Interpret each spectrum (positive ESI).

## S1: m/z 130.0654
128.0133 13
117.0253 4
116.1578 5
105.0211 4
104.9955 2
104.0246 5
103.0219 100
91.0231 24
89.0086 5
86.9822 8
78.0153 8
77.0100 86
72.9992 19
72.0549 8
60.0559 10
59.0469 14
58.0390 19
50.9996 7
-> Tentative composition C9H8N+. This scan alone may not settle the call. Observed at 80 s.

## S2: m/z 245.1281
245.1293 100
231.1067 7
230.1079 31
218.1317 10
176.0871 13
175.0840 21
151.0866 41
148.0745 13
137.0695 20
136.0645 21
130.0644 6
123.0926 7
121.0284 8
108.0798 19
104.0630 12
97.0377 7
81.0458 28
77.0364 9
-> Ion C14H17N2O2+, likely [M+H]+ of C14H16N2O2; structure open. Confidence 0.77. Observed at 86 s.
Ranked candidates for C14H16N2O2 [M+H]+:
- Aureusimine A, CC(C)c1ncc(Cc2ccc(O)cc2)[nH]c1=O 15%
- CC(C)c1ncc(Cc2cccc(O)c2)[nH]c1=O (in silico) 3%
- none of these 82%
Peaks:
- 245.1293 = C14H17N2O2+ (precursor)
- 151.0866 = C8H11N2O+ (C6H6O lost)
- 148.0745 = C9H10NO+ (C5H7NO lost)
- 137.0695 = C7H9N2O+
- 130.0644 = C9H8N+
- 123.0926 = C7H11N2+
- 121.0284 = C7H5O2+
- 108.0798 = C7H10N+
- 97.0377 = C4H5N2O+
- 81.0458 = C4H5N2+

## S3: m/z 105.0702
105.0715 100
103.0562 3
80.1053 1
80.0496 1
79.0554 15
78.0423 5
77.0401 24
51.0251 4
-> Neutral losses: C2H4 to 77.0401. By mass alone: 79.0554 C6H7+. Observed at 87 s.

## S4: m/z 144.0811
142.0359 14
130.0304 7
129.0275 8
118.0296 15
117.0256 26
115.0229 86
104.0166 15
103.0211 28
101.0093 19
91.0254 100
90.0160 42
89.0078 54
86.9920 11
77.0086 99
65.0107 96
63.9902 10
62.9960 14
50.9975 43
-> Tentative composition C10H10N+. This scan alone may not settle the call. Much of the strong signal is not assigned to this ion. Observed at 89 s.

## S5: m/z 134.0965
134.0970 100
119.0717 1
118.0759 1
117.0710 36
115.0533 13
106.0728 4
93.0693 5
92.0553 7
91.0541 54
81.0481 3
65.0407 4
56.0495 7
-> Composition C9H12N+; not identified further. This scan alone may not settle the call. Confidence 0.98. Observed at 91 s.
Peaks:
- 134.0970 = C9H12N+ (precursor)
- 117.0710 = C9H9+ (NH3 lost)
- 93.0693 = C7H9+ (C2H3N lost)
- 91.0541 = C7H7+ (C2H5N lost)
- 56.0495 = C3H6N+ (C6H6 lost)

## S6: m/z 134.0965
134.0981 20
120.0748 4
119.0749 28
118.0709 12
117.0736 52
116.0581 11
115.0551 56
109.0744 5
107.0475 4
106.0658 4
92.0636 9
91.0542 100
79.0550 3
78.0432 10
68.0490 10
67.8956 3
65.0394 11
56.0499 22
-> Composition C9H12N+; not identified further. Observed at 91 s.

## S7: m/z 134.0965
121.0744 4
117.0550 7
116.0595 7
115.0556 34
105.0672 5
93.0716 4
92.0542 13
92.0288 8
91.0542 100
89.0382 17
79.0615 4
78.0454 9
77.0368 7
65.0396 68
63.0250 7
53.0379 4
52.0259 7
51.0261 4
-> Composition C9H12N+; not identified further. This scan alone may not settle the call. Confidence 0.98. Observed at 91 s.
Peaks:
- 91.0542 = C7H7+ (C2H5N lost)
- 89.0382 = C7H5+ (C2H7N lost)
- 77.0368 = C6H5+ (C3H7N lost)
- 65.0396 = C5H5+ (C4H7N lost)
- 53.0379 = C4H5+ (C5H7N lost)

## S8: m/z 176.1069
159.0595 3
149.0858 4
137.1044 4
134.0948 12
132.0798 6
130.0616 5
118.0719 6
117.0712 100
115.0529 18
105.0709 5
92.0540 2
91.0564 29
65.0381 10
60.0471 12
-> Tentative composition C11H14NO+. This scan alone may not settle the call. Observed at 92 s.

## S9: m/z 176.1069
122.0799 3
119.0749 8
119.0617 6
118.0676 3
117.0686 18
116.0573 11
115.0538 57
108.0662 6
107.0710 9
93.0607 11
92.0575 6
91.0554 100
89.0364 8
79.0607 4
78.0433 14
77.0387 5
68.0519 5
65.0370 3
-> Composition C11H14NO+; not identified further. This scan alone may not settle the call. Confidence 0.98. Observed at 92 s.
Peaks:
- 117.0686 = C9H9+ (C2H5NO lost)
- 115.0538 = C9H7+ (C2H7NO lost)
- 91.0554 = C7H7+ (C4H7NO lost)
- 77.0387 = C6H5+ (C5H9NO lost)

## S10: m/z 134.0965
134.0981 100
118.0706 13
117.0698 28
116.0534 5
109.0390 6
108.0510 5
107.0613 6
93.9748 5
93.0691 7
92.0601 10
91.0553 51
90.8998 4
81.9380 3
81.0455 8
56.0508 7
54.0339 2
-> Neutral losses: NH3 to 117.0698, C6H6 to 56.0508. Ranked ion formulas (unconfirmed): C9H12N+ (score 0.89, explains 44%). If C9H12N+: main product ions: 117.0698 C9H9+, 93.0691 C7H9+, 91.0553 C7H7+, 56.0508 C3H6N+, 54.0339 C3H4N+. Observed at 92 s.

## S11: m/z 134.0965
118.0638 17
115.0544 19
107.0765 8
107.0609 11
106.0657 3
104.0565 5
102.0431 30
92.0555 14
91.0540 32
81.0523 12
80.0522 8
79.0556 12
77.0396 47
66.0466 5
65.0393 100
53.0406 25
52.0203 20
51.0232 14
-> Ion C9H12N+, likely [M+H]+ of C9H11N; structure open. Confidence 0.89. Observed at 92 s.
Peaks:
- 118.0638 = C8H8N+ (CH4 lost)
- 91.0540 = C7H7+ (C2H5N lost)
- 79.0556 = C6H7+ (C3H5N lost)
- 77.0396 = C6H5+ (C3H7N lost)
- 65.0393 = C5H5+ (C4H7N lost)
- 51.0232 = C4H3+ (C5H9N lost)

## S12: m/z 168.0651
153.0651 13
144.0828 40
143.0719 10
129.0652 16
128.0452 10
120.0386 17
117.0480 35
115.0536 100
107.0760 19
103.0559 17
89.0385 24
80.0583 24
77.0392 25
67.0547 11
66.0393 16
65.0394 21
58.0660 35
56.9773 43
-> Tentative composition C8H10NO3+. Much of the strong signal is not assigned to this ion. Observed at 93 s.

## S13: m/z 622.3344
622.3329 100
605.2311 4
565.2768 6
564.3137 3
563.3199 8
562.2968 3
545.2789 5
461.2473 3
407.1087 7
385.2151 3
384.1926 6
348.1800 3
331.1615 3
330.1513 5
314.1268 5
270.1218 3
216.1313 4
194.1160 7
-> No confident match or formula. Observed at 94 s.

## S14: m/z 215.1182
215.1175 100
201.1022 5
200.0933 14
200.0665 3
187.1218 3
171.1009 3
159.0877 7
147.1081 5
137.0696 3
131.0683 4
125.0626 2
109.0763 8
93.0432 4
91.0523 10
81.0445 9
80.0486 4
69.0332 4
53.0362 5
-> Tentative composition C13H15N2O+. Confidence 0.55. Observed at 95 s.
Peaks:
- 215.1175 = C13H15N2O+ (precursor)
- 201.1022 = C12H13N2O+ (CH2 lost)
- 187.1218 = C12H15N2+ (CO lost)
- 137.0696 = C7H9N2O+ (C6H6 lost)
- 109.0763 = C6H9N2+
- 93.0432 = C5H5N2+
- 91.0523 = C7H7+
- 81.0445 = C4H5N2+
- 80.0486 = C5H6N+
- 69.0332 = C4H5O+

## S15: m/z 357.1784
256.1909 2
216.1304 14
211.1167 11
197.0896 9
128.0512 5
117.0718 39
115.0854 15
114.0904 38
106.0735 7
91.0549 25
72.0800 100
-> By mass alone: 115.0854 C5H11N2O+, 72.0800 C4H10N+. Observed at 96 s.

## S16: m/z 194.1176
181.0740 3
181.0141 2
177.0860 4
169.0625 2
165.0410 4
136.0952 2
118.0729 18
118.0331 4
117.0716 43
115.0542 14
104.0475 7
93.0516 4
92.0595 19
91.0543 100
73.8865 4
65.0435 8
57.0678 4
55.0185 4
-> Tentative composition C11H16NO2+. Confidence 0.83. Observed at 96 s.
Peaks:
- 115.0542 = C9H7+ (C2H9NO2 lost)
- 104.0475 = C7H6N+ (C4H10O2 lost)
- 91.0543 = C7H7+

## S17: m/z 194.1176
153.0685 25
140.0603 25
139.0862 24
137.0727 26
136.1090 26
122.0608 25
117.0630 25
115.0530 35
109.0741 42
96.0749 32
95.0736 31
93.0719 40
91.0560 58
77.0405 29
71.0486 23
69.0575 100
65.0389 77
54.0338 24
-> Ion C11H16NO2+, likely [M+H]+ of C11H15NO2; structure open. Much of the strong signal is not assigned to this ion. Observed at 97 s.

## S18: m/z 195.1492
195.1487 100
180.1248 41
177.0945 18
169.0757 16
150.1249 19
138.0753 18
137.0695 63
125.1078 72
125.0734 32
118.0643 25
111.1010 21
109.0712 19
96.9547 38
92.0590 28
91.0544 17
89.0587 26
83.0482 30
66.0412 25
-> Composition C11H19N2O+; not identified further. This scan alone may not settle the call. Observed at 102 s.

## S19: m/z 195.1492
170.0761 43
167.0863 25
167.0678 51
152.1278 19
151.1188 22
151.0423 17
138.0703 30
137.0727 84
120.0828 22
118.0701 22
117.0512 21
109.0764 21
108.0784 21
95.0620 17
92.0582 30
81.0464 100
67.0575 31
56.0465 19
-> Composition C11H19N2O+; not identified further. This scan alone may not settle the call. Much of the strong signal is not assigned to this ion. Observed at 102 s.

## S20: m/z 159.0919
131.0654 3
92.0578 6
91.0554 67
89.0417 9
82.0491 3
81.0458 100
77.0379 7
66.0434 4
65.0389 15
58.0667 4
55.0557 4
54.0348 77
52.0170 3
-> Tentative composition C10H11N2+. This scan alone may not settle the call. Confidence 0.89. Observed at 105 s.
Peaks:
- 91.0554 = C7H7+ (C3H4N2 lost)
- 81.0458 = C4H5N2+ (C6H6 lost)
- 77.0379 = C6H5+ (C4H6N2 lost)
- 65.0389 = C5H5+ (C5H6N2 lost)
- 54.0348 = C3H4N+

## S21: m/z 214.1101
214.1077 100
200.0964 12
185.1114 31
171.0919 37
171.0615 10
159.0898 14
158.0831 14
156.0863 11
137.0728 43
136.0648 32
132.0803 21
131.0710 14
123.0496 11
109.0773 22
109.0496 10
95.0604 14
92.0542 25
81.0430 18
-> Neutral losses: C6H6 to 136.0648. By mass alone: 95.0604 C5H7N2+. Observed at 107 s.

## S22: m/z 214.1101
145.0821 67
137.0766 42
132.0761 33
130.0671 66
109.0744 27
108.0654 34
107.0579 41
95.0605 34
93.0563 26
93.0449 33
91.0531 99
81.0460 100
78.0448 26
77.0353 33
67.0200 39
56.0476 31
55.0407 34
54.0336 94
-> By mass alone: 95.0605 C5H7N2+, 81.0460 C4H5N2+, 56.0476 C3H6N+, 54.0336 C3H4N+. Observed at 107 s.

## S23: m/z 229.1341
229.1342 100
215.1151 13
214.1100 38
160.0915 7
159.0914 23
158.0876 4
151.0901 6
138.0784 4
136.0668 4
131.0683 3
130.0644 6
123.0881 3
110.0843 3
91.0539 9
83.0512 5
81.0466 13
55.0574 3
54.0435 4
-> Ion C14H17N2O+, likely [M+H]+ of C14H16N2O; structure open. This scan alone may not settle the call. Confidence 0.90. Observed at 108 s.
Ranked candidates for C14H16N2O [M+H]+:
- Aureusimine B, CC(C)c1ncc(Cc2ccccc2)[nH]c1=O 17%
- none of these 83%
Peaks:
- 229.1342 = C14H17N2O+ (precursor)
- 159.0914 = C10H11N2+ (C4H6O lost)
- 130.0644 = C9H8N+ (C5H9NO lost)
- 91.0539 = C7H7+

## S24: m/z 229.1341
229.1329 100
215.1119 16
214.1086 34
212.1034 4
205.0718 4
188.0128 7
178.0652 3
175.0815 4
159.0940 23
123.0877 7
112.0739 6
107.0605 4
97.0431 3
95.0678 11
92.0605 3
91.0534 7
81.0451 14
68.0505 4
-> Composition C14H17N2O+; not identified further. This scan alone may not settle the call. Observed at 110 s.

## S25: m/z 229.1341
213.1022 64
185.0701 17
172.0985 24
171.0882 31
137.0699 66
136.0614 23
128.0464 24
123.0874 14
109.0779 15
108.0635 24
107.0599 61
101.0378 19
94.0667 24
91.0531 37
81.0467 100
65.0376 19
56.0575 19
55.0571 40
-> Composition C14H17N2O+; not identified further. This scan alone may not settle the call. Much of the strong signal is not assigned to this ion. Observed at 110 s.

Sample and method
Sample origin: Antarctic bacteria
Mass spectrometer: Agilent QTOF
Medium: YES
Treatment: untreated control
Study: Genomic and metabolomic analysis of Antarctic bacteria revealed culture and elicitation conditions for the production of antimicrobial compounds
Keywords: Metabolome, Antarctic, Bacteria
